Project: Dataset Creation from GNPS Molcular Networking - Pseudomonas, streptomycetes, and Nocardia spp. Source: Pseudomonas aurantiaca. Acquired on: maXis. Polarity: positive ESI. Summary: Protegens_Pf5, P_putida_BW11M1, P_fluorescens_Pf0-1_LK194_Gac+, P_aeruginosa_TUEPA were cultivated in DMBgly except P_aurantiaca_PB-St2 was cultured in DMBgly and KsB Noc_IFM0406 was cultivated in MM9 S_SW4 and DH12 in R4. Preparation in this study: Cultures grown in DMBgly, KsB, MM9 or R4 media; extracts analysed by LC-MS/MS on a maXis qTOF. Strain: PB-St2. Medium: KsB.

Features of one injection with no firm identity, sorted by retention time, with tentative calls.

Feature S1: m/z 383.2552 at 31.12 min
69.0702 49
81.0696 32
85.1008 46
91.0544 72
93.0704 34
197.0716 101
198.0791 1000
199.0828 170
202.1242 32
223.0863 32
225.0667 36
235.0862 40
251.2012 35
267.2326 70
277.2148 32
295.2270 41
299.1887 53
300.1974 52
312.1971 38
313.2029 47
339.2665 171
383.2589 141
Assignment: Neutral losses: CO2 to 339.2665. Fragments with one fitting formula: 91.0544 C7H7+.

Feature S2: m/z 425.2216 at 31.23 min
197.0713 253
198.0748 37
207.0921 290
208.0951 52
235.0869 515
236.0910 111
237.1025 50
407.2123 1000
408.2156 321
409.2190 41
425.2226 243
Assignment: Neutral losses: H2O to 407.2123. Ion C28H29N2O2+, likely [M+H]+ of C28H28N2O2; structure open. Confidence 0.81.

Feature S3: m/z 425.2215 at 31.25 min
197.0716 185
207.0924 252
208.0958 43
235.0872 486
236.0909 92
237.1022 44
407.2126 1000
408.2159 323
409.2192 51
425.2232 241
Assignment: Neutral losses: H2O to 407.2126. Ion C28H29N2O2+, likely [M+H]+ of C28H28N2O2; structure open. Confidence 0.81.

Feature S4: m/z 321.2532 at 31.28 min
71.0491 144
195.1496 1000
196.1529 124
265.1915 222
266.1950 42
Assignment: Neutral losses: C4H8 to 265.1915. Ion C19H33N2O2+, likely [M+H]+ of C19H32N2O2; structure open. Confidence 0.86.

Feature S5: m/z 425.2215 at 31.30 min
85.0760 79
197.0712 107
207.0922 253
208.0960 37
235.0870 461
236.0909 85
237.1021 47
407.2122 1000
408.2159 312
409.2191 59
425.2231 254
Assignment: Neutral losses: H2O to 407.2122. Peaks explained: 407.2122 C28H27N2O+, 237.1021 C15H13N2O+, 235.0870 C15H11N2O+, 207.0922 C14H11N2+, 197.0712 C12H9N2O+, 85.0760 C4H9N2+. Ion C28H29N2O2+, likely [M+H]+ of C28H28N2O2; structure open. Confidence 0.81.

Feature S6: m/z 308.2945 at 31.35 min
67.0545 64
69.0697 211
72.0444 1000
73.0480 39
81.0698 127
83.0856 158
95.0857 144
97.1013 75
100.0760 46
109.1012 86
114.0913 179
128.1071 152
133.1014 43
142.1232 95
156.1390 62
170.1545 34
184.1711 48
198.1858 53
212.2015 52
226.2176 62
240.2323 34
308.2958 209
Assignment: Main product ions: 128.1071 C7H14NO+, 114.0913 C6H12NO+, 95.0857 C7H11+, 83.0856 C6H11+, 72.0444 C3H6NO+, 69.0697 C5H9+. Tentatively the lipid FA 18:2 amide of dimethylamine (C20H37NO, [M+H]+). Confidence 0.60.

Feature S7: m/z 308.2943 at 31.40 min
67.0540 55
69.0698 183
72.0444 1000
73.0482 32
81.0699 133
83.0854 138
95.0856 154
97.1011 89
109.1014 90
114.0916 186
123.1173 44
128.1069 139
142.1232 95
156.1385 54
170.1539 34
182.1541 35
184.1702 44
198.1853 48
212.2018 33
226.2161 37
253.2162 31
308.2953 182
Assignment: Assigned ions: 114.0916 C6H12NO+, 72.0444 C3H6NO+. Tentatively the lipid FA 18:2 amide of dimethylamine (C20H37NO, [M+H]+). Confidence 0.60.

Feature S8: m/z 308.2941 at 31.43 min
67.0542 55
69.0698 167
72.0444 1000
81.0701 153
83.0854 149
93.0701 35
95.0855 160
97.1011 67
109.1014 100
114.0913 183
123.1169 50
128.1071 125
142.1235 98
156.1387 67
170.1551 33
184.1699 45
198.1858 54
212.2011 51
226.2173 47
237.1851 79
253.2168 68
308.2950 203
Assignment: Tentatively the lipid FA 18:2 amide of dimethylamine (C20H37NO, [M+H]+). Confidence 0.59.

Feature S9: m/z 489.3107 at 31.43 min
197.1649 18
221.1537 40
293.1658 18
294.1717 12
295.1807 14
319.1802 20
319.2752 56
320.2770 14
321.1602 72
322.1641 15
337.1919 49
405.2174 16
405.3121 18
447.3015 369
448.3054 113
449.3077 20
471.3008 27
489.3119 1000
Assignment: Neutral losses: C2H2O to 447.3015. Main product ions: 447.3015 C29H39N2O2+, 337.1919 C21H25N2O2+, 321.1602 C20H21N2O2+, 319.2752 C20H35N2O+. Tentative composition C31H41N2O3+. Confidence 0.51.

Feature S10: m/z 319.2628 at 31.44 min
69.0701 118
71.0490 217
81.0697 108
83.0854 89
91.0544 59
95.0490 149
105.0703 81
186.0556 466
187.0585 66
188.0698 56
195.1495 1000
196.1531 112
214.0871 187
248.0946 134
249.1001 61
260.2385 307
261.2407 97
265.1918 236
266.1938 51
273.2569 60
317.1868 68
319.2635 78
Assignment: Tentative composition C21H35O2+. The call may need more than this one scan. Some main peaks are unassigned, so the spectrum may be mixed.

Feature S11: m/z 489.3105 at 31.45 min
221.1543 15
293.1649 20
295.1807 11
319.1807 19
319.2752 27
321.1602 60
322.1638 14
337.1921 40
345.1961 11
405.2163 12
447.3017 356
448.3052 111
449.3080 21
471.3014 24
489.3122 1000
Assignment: Neutral losses: C2H2O to 447.3017. Tentative composition C31H41N2O3+. Confidence 0.51.

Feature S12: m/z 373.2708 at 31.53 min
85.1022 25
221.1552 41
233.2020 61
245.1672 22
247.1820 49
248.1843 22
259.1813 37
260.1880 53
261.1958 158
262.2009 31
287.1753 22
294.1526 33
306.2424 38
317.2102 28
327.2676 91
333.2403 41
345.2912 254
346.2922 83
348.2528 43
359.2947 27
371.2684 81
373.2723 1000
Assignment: Neutral losses: CH2O2 to 327.2676, C4H8 to 317.2102.

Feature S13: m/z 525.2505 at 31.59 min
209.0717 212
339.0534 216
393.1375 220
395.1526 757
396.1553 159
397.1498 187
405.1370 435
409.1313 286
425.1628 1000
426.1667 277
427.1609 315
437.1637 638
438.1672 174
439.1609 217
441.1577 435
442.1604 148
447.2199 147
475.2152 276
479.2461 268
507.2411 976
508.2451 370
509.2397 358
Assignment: Neutral losses: H2O to 507.2411, CH2O2 to 479.2461.

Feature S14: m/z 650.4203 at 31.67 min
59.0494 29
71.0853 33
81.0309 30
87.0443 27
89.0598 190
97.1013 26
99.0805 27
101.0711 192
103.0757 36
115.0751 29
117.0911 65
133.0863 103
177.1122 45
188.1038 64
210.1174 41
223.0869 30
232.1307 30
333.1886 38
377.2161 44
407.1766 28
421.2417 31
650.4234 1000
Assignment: Fragments with one fitting formula: 133.0863 C6H13O3+, 101.0711 C4H9N2O+, 89.0598 C4H9O2+. Often a marker: 133.0863 (polyethylene glycol unit), 89.0598 (polyethylene glycol unit); isomers are possible.

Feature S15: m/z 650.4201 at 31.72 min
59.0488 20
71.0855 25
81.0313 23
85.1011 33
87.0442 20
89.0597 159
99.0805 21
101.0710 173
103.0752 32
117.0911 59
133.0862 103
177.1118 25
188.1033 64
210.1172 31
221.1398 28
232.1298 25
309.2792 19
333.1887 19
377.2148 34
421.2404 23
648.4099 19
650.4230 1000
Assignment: Fragments with one fitting formula: 133.0862 C6H13O3+, 101.0710 C4H9N2O+, 89.0597 C4H9O2+. Often a marker: 133.0862 (polyethylene glycol unit), 89.0597 (polyethylene glycol unit); isomers are possible.

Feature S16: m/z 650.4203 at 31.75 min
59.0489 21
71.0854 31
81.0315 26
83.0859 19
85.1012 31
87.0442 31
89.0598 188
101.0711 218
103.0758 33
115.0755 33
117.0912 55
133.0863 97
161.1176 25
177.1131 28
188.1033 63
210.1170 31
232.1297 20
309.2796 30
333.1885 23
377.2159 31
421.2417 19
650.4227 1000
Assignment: Fragments with one fitting formula: 133.0863 C6H13O3+, 101.0711 C4H9N2O+, 89.0598 C4H9O2+. Often a marker: 133.0863 (polyethylene glycol unit), 89.0598 (polyethylene glycol unit); isomers are possible.

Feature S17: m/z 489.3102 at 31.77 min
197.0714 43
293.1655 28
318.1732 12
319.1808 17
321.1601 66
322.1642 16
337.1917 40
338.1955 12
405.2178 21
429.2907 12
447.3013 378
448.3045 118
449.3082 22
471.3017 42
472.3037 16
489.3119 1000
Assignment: Neutral losses: H2O to 471.3017, C2H2O to 447.3013. Tentative composition C31H41N2O3+. Confidence 0.51.

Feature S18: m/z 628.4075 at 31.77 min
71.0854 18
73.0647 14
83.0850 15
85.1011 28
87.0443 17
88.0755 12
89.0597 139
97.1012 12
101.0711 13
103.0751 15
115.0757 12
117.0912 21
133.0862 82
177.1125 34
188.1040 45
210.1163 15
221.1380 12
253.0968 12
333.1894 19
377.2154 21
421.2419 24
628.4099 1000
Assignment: Fragments with one fitting formula: 133.0862 C6H13O3+, 89.0597 C4H9O2+, 85.1011 C6H13+. Often a marker: 133.0862 (polyethylene glycol unit), 89.0597 (polyethylene glycol unit); isomers are possible.

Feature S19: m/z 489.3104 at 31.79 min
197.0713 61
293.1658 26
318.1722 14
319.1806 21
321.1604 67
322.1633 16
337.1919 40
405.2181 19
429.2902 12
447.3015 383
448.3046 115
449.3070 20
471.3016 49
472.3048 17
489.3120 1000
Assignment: Neutral losses: H2O to 471.3016, C2H2O to 447.3015. Tentative composition C31H41N2O3+. Confidence 0.51.

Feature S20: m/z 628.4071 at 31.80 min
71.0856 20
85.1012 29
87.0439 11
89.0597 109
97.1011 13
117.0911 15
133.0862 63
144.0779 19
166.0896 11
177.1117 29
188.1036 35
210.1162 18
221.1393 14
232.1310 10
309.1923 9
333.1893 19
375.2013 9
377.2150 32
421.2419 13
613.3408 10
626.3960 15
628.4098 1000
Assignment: Fragments with one fitting formula: 133.0862 C6H13O3+, 89.0597 C4H9O2+, 85.1012 C6H13+. Often a marker: 133.0862 (polyethylene glycol unit), 89.0597 (polyethylene glycol unit); isomers are possible.

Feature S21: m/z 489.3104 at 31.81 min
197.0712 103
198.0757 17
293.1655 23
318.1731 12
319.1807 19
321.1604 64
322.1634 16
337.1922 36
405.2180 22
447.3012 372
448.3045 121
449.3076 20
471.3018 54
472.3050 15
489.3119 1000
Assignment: Neutral losses: H2O to 471.3018, C2H2O to 447.3012. Tentative composition C31H41N2O3+. Confidence 0.51.

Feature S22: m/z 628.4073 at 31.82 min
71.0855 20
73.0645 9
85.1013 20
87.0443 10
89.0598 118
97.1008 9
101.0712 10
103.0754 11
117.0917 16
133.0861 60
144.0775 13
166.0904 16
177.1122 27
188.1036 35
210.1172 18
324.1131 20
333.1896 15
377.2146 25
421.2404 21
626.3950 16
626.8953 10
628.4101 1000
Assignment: Fragments with one fitting formula: 133.0861 C6H13O3+, 89.0598 C4H9O2+, 85.1013 C6H13+. Often a marker: 133.0861 (polyethylene glycol unit), 89.0598 (polyethylene glycol unit); isomers are possible.
